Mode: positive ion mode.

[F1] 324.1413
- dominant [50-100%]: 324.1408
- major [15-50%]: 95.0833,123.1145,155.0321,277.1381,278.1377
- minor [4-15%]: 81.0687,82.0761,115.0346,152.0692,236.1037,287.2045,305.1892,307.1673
The ion is C14H23NNaO6+. This scan alone may not settle the call. tR 305 s.

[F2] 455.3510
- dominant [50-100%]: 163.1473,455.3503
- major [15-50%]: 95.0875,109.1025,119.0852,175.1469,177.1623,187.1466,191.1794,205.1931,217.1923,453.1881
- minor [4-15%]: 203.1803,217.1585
The ion is C30H47O3+. tR 307 s.

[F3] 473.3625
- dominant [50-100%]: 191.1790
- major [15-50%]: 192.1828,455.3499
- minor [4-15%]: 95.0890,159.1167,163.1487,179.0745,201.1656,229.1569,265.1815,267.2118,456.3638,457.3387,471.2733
C30H49O4+; most likely C30H48O4 as [M+H]+. No structure assigned. tR 308 s.
Annotated peaks: 455.3499: C30H47O3+ (loss of H2O); 229.1569: C16H21O+; 191.1790: C14H23+; 159.1167: C12H15+
Candidates for C30H48O4 [M+H]+, with the chance of each: CC1(C(=O)O)CCC2(C)CCC3(C)C(=CC(O)C4C5(C)CCC(O)C(C)(C)C5CCC43C)C2C1, p=0.20; something else, p=0.80

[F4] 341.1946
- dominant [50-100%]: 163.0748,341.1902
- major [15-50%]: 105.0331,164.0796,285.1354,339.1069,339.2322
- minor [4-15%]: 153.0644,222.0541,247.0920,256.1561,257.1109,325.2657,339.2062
No confident match or formula. tR 310 s.

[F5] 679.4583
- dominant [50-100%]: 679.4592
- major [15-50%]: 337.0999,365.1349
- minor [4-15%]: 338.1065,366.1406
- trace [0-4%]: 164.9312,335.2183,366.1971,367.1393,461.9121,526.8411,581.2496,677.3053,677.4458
Tentative composition C33H68NaO12+. This ion alone may not settle the call. tR 310 s.

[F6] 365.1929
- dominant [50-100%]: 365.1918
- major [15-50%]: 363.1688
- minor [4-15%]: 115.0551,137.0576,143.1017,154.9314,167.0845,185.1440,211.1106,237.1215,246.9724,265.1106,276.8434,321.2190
Tentative composition C18H30NaO6+. This ion alone may not settle the call. tR 314 s.

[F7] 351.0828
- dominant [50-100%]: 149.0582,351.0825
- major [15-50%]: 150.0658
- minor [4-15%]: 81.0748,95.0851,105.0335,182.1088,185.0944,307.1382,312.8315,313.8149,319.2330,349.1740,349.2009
Tentative composition C18H16NaO6+. This scan alone may not settle the call. tR 319 s.

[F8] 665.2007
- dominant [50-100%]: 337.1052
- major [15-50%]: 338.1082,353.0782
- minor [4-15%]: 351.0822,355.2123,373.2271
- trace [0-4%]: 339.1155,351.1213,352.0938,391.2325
Ranked ion formulas (unconfirmed): C26H37N2O18+ (86% of fragment height). tR 319 s.

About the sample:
Sample origin: Homo sapiens
Mass spectrometer: maXis
Preparation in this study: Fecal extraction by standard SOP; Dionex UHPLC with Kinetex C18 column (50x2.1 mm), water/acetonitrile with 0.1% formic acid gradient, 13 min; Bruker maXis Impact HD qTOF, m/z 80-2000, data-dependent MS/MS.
Material: feces
Data set: Danone fermentation study
Tags: fecal, fermentation, fermented foods
